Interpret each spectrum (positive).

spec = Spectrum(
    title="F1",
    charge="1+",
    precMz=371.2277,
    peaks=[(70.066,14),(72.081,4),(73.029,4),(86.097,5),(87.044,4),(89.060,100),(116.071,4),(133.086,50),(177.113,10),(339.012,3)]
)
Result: Ranked ion formulas (unconfirmed): C17H31N4O5+ (score 0.52, explains 83%). If right, neutral C17H30N4O5, [M+H]+. Assuming C17H31N4O5+: peaks explained: 87.044 C4H7O2+, 86.097 C5H12N+, 73.029 C3H5O2+, 72.081 C4H10N+, 70.066 C4H8N+. Elutes at 1.8 min.

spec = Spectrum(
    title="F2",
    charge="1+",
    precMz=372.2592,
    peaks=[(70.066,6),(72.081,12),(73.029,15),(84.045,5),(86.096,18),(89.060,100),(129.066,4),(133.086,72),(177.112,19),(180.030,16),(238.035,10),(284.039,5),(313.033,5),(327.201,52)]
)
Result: Tentatively CCOCCOCCOCCOCCOCCOCCOCCO (C16H34O8, [M+NH4]+). Elutes at 1.6 min.
Chance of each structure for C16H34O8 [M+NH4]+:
CCOCCOCCOCCOCCOCCOCCOCCO (0.53)
none of these (0.47)
Peak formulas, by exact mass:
73.029 = C3H5O2+
89.060 = C4H9O2+
133.086 = C6H13O3+
177.112 = C8H17O4+
327.201 = C14H31O8+

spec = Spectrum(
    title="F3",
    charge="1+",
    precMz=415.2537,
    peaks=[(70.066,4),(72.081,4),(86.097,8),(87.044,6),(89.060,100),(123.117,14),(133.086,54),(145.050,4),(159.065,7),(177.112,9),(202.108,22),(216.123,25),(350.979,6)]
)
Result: Likely Nonaethylene glycol, OCCOCCOCCOCCOCCOCCOCCOCCOCCO (C18H38O10, [M+H]+). Elutes at 1.9 min.
Chance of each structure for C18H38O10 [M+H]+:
Nonaethylene glycol, OCCOCCOCCOCCOCCOCCOCCOCCOCCO (0.85)
none of these (0.15)
Peak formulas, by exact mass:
87.044 = C4H7O2+
89.060 = C4H9O2+ (*CCOCCO)
123.117 = C9H15+
133.086 = C6H13O3+ (*CCOCCOCCO)
159.065 = C7H11O4+
177.112 = C8H17O4+ (*CCOCCOCCOCCO)

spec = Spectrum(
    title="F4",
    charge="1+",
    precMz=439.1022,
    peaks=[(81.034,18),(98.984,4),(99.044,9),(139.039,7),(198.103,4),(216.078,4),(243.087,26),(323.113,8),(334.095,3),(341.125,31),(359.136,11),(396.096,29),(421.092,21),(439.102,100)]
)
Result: Likely formula C17H19N4O8P ([M+H]+, ion C17H20N4O8P+). Elutes at 1.6 min.
Chance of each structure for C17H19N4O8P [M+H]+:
Cc1cc2nc3c(O)nc(=O)nc-3n(CC(O)C(O)C3COP(=O)(O)O3)c2cc1C (0.14)
none of these (0.86)
Peak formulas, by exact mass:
81.034 = C5H5O+
98.984 = H4O4P+
99.044 = C5H7O2+
139.039 = C7H7O3+
198.103 = C12H12N3+
216.078 = C9H15NO3P+
334.095 = C15H17N3O4P+
341.125 = C17H17N4O4+
359.136 = C17H19N4O5+
396.096 = C16H19N3O7P+
421.092 = C17H18N4O7P+
439.102 = C17H20N4O8P+ precursor

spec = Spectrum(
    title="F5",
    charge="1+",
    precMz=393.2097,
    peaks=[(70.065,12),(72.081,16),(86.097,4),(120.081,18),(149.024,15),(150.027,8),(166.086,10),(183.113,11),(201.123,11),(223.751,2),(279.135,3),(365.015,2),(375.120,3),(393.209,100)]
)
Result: Small ions: 120.081 C8H10N+, 86.097 C5H12N+, 72.081 C4H10N+, 70.065 C4H8N+. Commonly read as 120.081 (phenylalanine immonium), 86.097 (leucine or isoleucine immonium), 70.065 (proline immonium), though other structures fit. Elutes at 1.8 min.

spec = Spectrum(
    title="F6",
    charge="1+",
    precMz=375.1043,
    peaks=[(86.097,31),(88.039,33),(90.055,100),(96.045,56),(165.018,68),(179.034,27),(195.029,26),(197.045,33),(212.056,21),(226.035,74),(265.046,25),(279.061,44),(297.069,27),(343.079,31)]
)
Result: Ranked ion formulas (unconfirmed): C14H19N2O10+ (score 0.15, explains 100%). Neutral losses: CH4O to 343.079. Small ions: 96.045 C5H6NO+, 90.055 C3H8NO2+, 88.039 C3H6NO2+, 86.097 C5H12N+. Commonly read as 86.097 (leucine or isoleucine immonium), though other structures fit. Elutes at 1.6 min.

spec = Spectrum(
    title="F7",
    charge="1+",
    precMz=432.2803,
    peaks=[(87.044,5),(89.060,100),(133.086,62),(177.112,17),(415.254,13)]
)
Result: Likely Nonaethylene glycol, OCCOCCOCCOCCOCCOCCOCCOCCOCCO (C18H38O10, [M+NH4]+). Class: Organooxygen compounds. Elutes at 1.9 min.
Chance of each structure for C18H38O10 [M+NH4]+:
Nonaethylene glycol, OCCOCCOCCOCCOCCOCCOCCOCCOCCO (0.88)
none of these (0.12)
Peak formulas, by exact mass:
87.044 = C4H7O2+
89.060 = C4H9O2+ (*CCOCCO)
133.086 = C6H13O3+ (*CCOCCOCCO)
177.112 = C8H17O4+ (*CCOCCOCCOCCO)
415.254 = C18H39O10+

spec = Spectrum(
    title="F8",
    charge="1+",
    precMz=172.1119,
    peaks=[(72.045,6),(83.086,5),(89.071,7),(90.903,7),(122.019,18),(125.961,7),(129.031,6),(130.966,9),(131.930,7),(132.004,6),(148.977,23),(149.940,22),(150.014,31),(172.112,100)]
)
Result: Best ion formula, uncertain: C12H14N+. This ion alone may not settle the call. Elutes at 1.9 min.

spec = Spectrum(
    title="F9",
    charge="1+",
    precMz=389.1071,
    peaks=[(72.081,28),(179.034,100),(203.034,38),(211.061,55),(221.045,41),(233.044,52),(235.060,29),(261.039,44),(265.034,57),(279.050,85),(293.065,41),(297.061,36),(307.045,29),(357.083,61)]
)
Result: Neutral losses: CH4O to 357.083. Small ions: 72.081 C4H10N+. Elutes at 1.6 min.

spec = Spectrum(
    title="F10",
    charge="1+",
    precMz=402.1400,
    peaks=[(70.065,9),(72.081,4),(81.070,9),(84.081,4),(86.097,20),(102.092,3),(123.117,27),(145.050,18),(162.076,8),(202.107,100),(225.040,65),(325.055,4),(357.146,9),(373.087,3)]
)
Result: Ranked ion formulas (unconfirmed): C17H24NO10+ (score 0.49, explains 85%). Small ions: 123.117 C9H15+, 86.097 C5H12N+, 81.070 C6H9+, 70.065 C4H8N+. Commonly read as 86.097 (leucine or isoleucine immonium), though other structures fit. Elutes at 1.6 min.

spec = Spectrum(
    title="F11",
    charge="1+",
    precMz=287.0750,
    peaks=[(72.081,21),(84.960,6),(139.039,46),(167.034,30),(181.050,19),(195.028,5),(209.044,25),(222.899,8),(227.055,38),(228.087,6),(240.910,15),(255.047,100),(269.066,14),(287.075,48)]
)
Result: Ranked ion formulas (unconfirmed): C11H12N4NaO4+ (score 0.11, explains 76%). Neutral losses: H2O to 269.066, C2H4O2 to 227.055. Small ions: 72.081 C4H10N+. Elutes at 1.7 min.

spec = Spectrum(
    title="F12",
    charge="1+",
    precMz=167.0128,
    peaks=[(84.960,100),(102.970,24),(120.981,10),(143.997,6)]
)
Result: Reads as inorganic or metal-containing ion. Elutes at 1.7 min.

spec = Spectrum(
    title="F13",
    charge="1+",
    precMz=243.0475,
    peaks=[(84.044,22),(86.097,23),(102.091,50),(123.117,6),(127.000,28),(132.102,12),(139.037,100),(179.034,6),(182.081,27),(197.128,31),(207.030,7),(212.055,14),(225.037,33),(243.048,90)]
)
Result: Neutral losses: H2O to 225.037. Small ions: 84.044 C4H6NO+. Commonly read as 84.044 (glutamate or glutamine fragment), though other structures fit. Elutes at 1.6 min.

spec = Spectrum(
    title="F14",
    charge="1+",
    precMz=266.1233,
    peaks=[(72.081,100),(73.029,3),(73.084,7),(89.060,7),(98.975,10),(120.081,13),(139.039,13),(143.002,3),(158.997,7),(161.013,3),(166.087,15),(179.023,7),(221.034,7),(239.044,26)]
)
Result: Ranked ion formulas (unconfirmed): C10H20NO7+ (score 0.43, explains 50%). Small ions: 89.060 C4H9O2+, 72.081 C4H10N+. Elutes at 1.6 min.

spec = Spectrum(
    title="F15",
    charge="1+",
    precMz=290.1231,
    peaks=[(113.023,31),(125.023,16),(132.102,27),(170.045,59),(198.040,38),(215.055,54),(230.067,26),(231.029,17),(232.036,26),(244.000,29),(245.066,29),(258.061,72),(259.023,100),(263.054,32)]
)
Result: Neutral losses: C2H7N to 245.066. Small ions: 132.102 C6H14NO2+, 113.023 C5H5O3+. Elutes at 1.8 min.

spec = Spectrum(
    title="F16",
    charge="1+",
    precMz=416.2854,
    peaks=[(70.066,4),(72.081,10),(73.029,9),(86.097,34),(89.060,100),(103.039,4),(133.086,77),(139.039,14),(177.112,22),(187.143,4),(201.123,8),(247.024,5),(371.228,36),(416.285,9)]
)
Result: Best ion formula, uncertain: C18H42NO9+. Class: Organooxygen compounds. Elutes at 1.8 min.
Peak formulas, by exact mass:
73.029 = C3H5O2+
89.060 = C4H9O2+
103.039 = C4H7O3+
133.086 = C6H13O3+
139.039 = C7H7O3+
177.112 = C8H17O4+
371.228 = C16H35O9+
416.285 = C18H42NO9+ precursor

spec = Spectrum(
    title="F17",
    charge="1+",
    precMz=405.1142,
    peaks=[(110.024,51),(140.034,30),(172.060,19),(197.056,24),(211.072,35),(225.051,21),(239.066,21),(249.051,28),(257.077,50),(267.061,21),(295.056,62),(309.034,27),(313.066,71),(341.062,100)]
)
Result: Ranked ion formulas (unconfirmed): C15H21N2O11+ (score 0.35, explains 91%). Neutral losses: C6H12O6 to 225.051. Small ions: 140.034 C6H6NO3+, 110.024 C5H4NO2+. Elutes at 1.8 min.

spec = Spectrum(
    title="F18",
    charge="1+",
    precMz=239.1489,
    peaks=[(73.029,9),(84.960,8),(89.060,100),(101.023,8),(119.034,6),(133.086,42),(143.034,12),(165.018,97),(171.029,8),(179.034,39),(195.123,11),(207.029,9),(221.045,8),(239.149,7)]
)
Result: [M+H]+ of C10H22O6; a weak lead is pentaethylene glycol, OCCOCCOCCOCCOCCO or something close to it. Elutes at 1.7 min.
Chance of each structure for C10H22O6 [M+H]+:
pentaethylene glycol, OCCOCCOCCOCCOCCO (0.43)
none of these (0.57)
Peak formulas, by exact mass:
73.029 = C3H5O2+
89.060 = C4H9O2+
101.023 = C4H5O3+
119.034 = C4H7O4+
133.086 = C6H13O3+
195.123 = C8H19O5+
239.149 = C10H23O6+ precursor

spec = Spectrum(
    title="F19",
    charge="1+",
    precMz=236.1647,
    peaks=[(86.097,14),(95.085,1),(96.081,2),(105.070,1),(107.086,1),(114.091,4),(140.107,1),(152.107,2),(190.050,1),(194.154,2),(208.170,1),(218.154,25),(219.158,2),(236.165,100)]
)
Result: Best ion formula, uncertain: C14H22NO2+. This scan alone may not settle the call. Elutes at 1.8 min.
Chance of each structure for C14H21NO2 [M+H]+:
CC=CC=C1C=CC2NCC(CC)C(O)C12O (0.13)
JBIR-54, CCC=CC=CC(C)(O)C1=CC(=O)CC(C)N1 (0.07)
CC1(C)CC(=O)C(=CN2CCCCC2)C(=O)C1 (0.05)
7-ethyl-1-azatricyclo[6.4.1.04,13]tridecane-6,12-dione, CCC1C(=O)CC2CCN3C(=O)CCCC1C23 (0.04)
CC1CCCC(C2C(=O)CC(C)(C)CC2=O)=N1 (0.03)
none of these (0.68)
Peak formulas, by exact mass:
86.097 = C5H12N+
95.085 = C7H11+
96.081 = C6H10N+
105.070 = C8H9+
114.091 = C6H12NO+
152.107 = C9H14NO+
194.154 = C12H20NO+
208.170 = C13H22NO+
218.154 = C14H20NO+
236.165 = C14H22NO2+ precursor

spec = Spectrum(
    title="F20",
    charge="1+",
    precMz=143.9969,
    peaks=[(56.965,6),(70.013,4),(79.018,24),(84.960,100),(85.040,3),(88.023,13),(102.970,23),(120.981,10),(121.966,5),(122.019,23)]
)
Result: Reads as inorganic or metal-containing ion. This scan alone may not settle the call. Elutes at 1.8 min.

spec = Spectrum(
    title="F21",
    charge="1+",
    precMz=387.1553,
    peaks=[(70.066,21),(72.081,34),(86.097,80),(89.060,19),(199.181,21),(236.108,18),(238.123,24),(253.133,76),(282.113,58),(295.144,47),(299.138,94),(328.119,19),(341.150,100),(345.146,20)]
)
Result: Likely formula C20H22N2O6 ([M+H]+, ion C20H23N2O6+). Class: Carboxylic acids and derivatives. Elutes at 1.7 min.
Peak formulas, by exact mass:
70.066 = C4H8N+
72.081 = C4H10N+
86.097 = C5H12N+
89.060 = C4H9O2+
236.108 = C16H14NO+
238.123 = C16H16NO+
253.133 = C16H17N2O+
282.113 = C17H16NO3+
295.144 = C18H19N2O2+
299.138 = C17H19N2O3+
328.119 = C18H18NO5+
341.150 = C19H21N2O4+
345.146 = C18H21N2O5+

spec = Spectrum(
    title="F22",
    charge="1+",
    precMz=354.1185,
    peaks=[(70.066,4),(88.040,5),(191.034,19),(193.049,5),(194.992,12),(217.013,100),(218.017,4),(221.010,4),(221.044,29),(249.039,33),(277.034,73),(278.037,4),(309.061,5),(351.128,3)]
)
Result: Best ion formula, uncertain: C16H20NO8+. This ion alone may not settle the call. Elutes at 1.7 min.
Peak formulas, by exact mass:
88.040 = C3H6NO2+
191.034 = C10H7O4+
193.049 = C10H9O4+
221.044 = C11H9O5+
249.039 = C12H9O6+
277.034 = C13H9O7+
309.061 = C14H13O8+

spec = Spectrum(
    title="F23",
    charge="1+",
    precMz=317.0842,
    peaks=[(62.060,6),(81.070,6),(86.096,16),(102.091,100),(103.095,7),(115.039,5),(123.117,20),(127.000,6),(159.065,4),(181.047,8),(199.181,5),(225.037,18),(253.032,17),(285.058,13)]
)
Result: Neutral losses: CH4O to 285.058. Small ions: 115.039 C5H7O3+, 86.096 C5H12N+, 81.070 C6H9+, 62.060 C2H8NO+. Commonly read as 86.096 (leucine or isoleucine immonium), though other structures fit. Elutes at 1.6 min.

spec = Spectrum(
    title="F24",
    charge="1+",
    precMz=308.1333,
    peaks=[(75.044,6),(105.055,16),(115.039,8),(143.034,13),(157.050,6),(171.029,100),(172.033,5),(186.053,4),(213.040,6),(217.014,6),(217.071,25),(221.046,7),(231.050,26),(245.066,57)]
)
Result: Likely formula C12H18O8 ([M+NH4]+, ion C12H22NO8+). Elutes at 1.6 min.
Peak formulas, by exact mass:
75.044 = C3H7O2+
105.055 = C4H9O3+
115.039 = C5H7O3+
143.034 = C6H7O4+
157.050 = C7H9O4+
213.040 = C9H9O6+
217.071 = C9H13O6+
231.050 = C9H11O7+
245.066 = C10H13O7+

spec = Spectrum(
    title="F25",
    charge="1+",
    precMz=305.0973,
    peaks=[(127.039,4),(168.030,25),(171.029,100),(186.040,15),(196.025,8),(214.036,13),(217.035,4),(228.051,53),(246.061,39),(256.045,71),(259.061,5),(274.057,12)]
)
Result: Likely formula C11H13NO8 ([M+NH4]+, ion C11H17N2O8+). Class: Carboxylic acids and derivatives. Elutes at 1.9 min.
Chance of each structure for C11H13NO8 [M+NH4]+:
COC(=O)CN1C(=O)C(OC(C)=O)C(OC(C)=O)C1=O (0.12)
none of these (0.88)
Peak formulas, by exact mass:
168.030 = C7H6NO4+
171.029 = C7H7O5+
186.040 = C7H8NO5+
196.025 = C8H6NO5+
228.051 = C9H10NO6+
246.061 = C9H12NO7+
256.045 = C10H10NO7+
274.057 = C10H12NO8+

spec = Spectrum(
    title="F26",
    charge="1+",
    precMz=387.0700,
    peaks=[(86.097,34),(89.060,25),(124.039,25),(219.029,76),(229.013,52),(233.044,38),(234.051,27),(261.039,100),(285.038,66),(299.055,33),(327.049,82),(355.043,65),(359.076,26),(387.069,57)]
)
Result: Neutral losses: CO to 359.076, CH4O to 355.043, C2H4O2 to 327.049. Small ions: 89.060 C4H9O2+, 86.097 C5H12N+. Commonly read as 89.060 (polyethylene glycol unit), 86.097 (leucine or isoleucine immonium), though other structures fit. Elutes at 1.9 min.

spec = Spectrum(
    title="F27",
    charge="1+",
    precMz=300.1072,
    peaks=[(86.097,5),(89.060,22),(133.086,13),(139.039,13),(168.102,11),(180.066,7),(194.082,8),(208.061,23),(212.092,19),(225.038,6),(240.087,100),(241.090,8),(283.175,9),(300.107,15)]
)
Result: Best ion formula, uncertain: C13H18NO7+. Elutes at 1.7 min.
Peak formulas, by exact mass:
86.097 = C5H12N+
89.060 = C4H9O2+
133.086 = C6H13O3+
139.039 = C7H7O3+
168.102 = C9H14NO2+
180.066 = C9H10NO3+
194.082 = C10H12NO3+
208.061 = C10H10NO4+
212.092 = C10H14NO4+
240.087 = C11H14NO5+
300.107 = C13H18NO7+ precursor

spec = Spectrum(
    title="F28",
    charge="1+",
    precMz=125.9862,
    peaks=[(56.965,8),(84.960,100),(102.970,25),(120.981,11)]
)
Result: Probably not a sample metabolite as such: calcium adduct ion, CaC3H4NO2+. Elutes at 1.9 min.

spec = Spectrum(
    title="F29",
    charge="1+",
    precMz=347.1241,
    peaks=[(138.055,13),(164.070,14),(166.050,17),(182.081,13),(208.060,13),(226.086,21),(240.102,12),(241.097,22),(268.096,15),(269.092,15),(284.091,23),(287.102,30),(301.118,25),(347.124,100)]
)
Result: Likely formula C17H18N2O6 ([M+H]+, ion C17H19N2O6+). Elutes at 1.8 min.
Peak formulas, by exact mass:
138.055 = C7H8NO2+
164.070 = C9H10NO2+
166.050 = C8H8NO3+
182.081 = C9H12NO3+
208.060 = C10H10NO4+
226.086 = C14H12NO2+
240.102 = C15H14NO2+
241.097 = C14H13N2O2+
268.096 = C16H14NO3+
269.092 = C15H13N2O3+
284.091 = C16H14NO4+
287.102 = C15H15N2O4+
301.118 = C16H17N2O4+
347.124 = C17H19N2O6+ precursor

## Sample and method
Source given for the study: environmental samples
Acquired on: Q Exactive
Study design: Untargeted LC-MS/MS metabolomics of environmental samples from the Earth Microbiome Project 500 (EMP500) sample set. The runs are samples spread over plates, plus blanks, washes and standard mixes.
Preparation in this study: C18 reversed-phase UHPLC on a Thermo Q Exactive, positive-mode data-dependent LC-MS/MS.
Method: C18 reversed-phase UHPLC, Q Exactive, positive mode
Dataset: EMP 500 Metabolomics
